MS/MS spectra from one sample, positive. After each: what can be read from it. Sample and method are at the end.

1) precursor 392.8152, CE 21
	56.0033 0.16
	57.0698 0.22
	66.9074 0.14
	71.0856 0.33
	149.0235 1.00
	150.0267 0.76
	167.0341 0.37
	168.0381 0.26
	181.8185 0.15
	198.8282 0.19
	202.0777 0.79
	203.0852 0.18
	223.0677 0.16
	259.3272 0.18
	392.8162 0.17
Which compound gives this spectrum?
Formula: undetermined. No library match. The spectrum may be mixed. Retention time: 19 s.

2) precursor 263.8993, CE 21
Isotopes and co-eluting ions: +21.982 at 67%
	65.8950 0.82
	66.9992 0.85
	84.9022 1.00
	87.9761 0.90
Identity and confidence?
Reads as inorganic or metal-containing ion. Confidence 0.65. Retention time: 27 s.

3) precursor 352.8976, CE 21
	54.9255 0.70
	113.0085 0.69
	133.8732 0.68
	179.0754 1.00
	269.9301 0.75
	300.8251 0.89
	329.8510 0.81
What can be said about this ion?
Reads as inorganic or metal-containing ion. Confidence 0.65. Retention time: 28 s.

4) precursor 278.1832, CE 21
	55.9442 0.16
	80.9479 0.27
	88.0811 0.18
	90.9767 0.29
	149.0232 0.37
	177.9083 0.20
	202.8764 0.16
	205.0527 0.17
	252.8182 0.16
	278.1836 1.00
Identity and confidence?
Best ion formula, uncertain: C17H25O3+. What was isolated is the M+1 isotope of that ion. Retention time: 29 s.

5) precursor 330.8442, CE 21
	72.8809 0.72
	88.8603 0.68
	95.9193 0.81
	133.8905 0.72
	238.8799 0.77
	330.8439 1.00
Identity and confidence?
Reads as inorganic or metal-containing ion. Confidence 0.65. Retention time: 51 s.

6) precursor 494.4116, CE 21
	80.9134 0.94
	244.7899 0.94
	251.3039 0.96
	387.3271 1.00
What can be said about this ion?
Best ion formula, uncertain: C30H54NO4+. What was isolated is the M+2 isotope of that ion. The spectrum may be mixed. Retention time: 61 s.

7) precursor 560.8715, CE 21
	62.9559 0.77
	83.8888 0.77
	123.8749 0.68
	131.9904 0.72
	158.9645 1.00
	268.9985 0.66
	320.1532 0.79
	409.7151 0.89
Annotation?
Reads as inorganic or metal-containing ion. Confidence 0.65. Retention time: 79 s.

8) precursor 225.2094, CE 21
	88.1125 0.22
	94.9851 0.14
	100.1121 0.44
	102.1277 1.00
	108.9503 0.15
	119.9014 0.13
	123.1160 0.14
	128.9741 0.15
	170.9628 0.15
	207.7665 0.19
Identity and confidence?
Formula: undetermined. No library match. The spectrum may be mixed. Retention time: 86 s.

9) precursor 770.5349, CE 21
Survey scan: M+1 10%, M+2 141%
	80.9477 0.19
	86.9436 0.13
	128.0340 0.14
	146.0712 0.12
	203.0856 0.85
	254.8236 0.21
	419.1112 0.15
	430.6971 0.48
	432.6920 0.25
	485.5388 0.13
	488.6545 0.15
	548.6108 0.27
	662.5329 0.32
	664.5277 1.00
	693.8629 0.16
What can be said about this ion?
Formula: undetermined. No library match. Retention time: 90 s.

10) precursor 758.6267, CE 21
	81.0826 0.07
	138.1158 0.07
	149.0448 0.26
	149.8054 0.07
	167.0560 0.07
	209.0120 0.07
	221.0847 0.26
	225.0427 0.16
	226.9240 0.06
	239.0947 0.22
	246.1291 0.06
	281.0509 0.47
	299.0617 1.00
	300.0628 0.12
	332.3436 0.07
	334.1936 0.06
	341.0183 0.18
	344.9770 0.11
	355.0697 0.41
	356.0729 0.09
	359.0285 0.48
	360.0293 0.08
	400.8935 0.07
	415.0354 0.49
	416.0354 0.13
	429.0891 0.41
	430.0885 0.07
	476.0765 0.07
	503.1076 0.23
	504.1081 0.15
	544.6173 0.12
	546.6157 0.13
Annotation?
Formula: undetermined. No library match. The spectrum may be mixed. Retention time: 91 s.

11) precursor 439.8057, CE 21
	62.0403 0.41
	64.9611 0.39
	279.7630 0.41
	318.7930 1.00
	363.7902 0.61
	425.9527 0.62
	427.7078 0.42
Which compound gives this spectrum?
Reads as inorganic or metal-containing ion. Confidence 0.65. Retention time: 100 s.

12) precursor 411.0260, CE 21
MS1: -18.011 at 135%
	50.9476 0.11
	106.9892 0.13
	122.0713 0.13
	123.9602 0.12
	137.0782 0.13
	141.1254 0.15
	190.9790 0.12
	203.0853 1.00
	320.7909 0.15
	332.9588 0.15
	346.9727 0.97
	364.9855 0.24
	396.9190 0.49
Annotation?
Reads as inorganic or metal-containing ion. Confidence 0.65. Retention time: 109 s.

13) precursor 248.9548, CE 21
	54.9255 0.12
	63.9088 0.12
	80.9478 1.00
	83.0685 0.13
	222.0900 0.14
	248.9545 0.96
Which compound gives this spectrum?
Reads as inorganic or metal-containing ion. Confidence 0.65. Retention time: 127 s.

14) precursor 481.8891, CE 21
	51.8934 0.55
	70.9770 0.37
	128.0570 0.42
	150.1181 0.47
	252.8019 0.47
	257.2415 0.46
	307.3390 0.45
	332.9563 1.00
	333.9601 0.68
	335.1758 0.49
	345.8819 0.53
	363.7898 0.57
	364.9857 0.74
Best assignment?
Reads as inorganic or metal-containing ion. Confidence 0.65. Retention time: 150 s.

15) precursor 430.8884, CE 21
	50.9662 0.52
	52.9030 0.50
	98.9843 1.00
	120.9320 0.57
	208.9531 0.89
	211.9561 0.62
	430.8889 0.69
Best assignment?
Reads as inorganic or metal-containing ion. Confidence 0.65. Retention time: 153 s.

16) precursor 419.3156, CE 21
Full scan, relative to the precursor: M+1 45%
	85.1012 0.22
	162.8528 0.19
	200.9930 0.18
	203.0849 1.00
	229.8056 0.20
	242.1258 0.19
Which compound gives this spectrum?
Best ion formula, uncertain: C26H43O4+. Retention time: 160 s.

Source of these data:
Source: Homo sapiens; human cytomegalovirus
Instrument: Thermo Orbitrap Exploris 240
This injection: treatment: HCMV infection with vehicle (water); strain: primary human foreskin fibroblasts (HFF); time: 72 hours post infection; method: positive mode, reversed phase C18; material: cultured primary fibroblast cells; sample source: Primary human fibroblast cells (HFF)
Study: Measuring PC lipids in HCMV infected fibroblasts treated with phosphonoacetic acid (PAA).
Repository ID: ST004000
